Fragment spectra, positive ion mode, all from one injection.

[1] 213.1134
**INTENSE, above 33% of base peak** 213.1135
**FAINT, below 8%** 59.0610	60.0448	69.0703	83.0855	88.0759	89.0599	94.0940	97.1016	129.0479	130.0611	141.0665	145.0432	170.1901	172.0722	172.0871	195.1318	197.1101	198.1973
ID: Ion formula probably C12H13N4+. Another ion of the same compound would help confirm this. tR 6.9 min.

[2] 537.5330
**INTENSE, above 33% of base peak** 264.2685 [C18H34N+]	282.2782 [C18H36NO+]
**MODERATE, 8-33%** 281.2950 [C18H37N2+]	283.2824	299.3059 [C18H39N2O+]
**FAINT, below 8%** 252.2686 [C17H34N+]	520.5101 [C34H66NO2+ (NH3 lost)]	537.5331 [C34H69N2O2+ (precursor)]
ID: Ion formula probably C34H69N2O2+. tR 6.9 min.
Possible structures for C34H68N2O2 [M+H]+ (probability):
  0.33 N-[2-(hexadecanoylamino)ethyl]hexadecanamide, CCCCCCCCCCCCCCCC(=O)NCCNC(=O)CCCCCCCCCCCCCCC
  0.04 N-(2-aminoethyl)-N-hexadecanoylhexadecanamide, CCCCCCCCCCCCCCCC(=O)N(CCN)C(=O)CCCCCCCCCCCCCCC
  0.63 none of these

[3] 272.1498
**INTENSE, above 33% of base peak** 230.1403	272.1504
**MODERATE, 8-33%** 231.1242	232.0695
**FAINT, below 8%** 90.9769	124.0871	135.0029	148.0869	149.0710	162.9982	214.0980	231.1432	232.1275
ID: Losses from the precursor: C2H2O to 230.1403. Formula candidates: C13H22NO5+ (34% of fragment height). tR 7.1 min.

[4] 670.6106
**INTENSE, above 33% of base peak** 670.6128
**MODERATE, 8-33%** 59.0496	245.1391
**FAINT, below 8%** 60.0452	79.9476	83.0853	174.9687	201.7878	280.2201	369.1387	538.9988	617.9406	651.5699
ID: Ion formula probably C42H81NNaO3+. Another ion of the same compound would help confirm this. tR 7.1 min.

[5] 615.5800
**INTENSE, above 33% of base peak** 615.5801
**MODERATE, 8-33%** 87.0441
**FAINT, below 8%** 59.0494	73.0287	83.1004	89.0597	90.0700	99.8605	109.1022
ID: Likely inorganic or metal-containing ion. A better scan would help confirm this. tR 7.1 min.

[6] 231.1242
**INTENSE, above 33% of base peak** 150.0662 [C7H8N3O+ (C5H7N lost)]	231.1236 [C12H15N4O+ (precursor)]
**MODERATE, 8-33%** 83.0606 [C4H7N2+]	87.9771	104.0084	107.0605 [C6H7N2+]	148.0869 [C8H10N3+ (C4H5NO lost)]	149.0712 [C8H9N2O+ (C4H6N2 lost)]	162.9982	165.9627	189.1142 [C10H13N4+ (C2H2O lost)]	190.0971 [C10H12N3O+ (C2H3N lost)]
**FAINT, below 8%** 82.0650 [C5H8N+]	90.9767	105.0034	118.9492	120.9482	120.9648	121.9727	123.9721	124.0868	125.0708	147.9516	167.9622	172.0865 [C10H10N3+ (C2H5NO lost)]	173.1073	190.0581	214.0966 [C12H12N3O+ (NH3 lost)]
ID: Composition C12H15N4O+; not identified further. A better scan would help confirm this. tR 6.9 min.

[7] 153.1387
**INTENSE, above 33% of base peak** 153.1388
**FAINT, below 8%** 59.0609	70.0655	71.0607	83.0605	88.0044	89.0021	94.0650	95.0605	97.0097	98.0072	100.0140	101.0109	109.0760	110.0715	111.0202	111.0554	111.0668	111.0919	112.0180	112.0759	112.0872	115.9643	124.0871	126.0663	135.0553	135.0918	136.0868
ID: Ion formula probably C9H17N2+. A better scan would help confirm this. tR 7.0 min.

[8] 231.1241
**INTENSE, above 33% of base peak** 150.0661 [C7H8N3O+ (C5H7N lost)]	231.1237 [C12H15N4O+ (precursor)]
**MODERATE, 8-33%** 83.0606 [C4H7N2+]	87.9771	90.9768	104.0083	107.0605 [C6H7N2+]	148.0870 [C8H10N3+ (C4H5NO lost)]	149.0712 [C8H9N2O+ (C4H6N2 lost)]	162.9980	189.1142 [C10H13N4+ (C2H2O lost)]	190.0970 [C10H12N3O+ (C2H3N lost)]
**FAINT, below 8%** 82.0651 [C5H8N+]	105.0034	118.9492	119.9567	120.9651	121.9723	123.9721	124.0866 [C6H10N3+]	125.0705 [C6H9N2O+]	149.0821 [C7H9N4+ (C5H6O lost)]	165.9627	167.9619	172.0862 [C10H10N3+ (C2H5NO lost)]	184.8887	190.1331	215.0925
ID: Ion formula probably C12H15N4O+. The call may need more than this one scan. tR 7.1 min.

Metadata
Source: Homo sapiens
MS platform: Q Exactive
Material: feces
Extract: ethanol-water (9:1)
Method: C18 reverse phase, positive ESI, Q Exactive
Time: day 3
Tags: SEED, untargeted metabolomics, fecal
Repository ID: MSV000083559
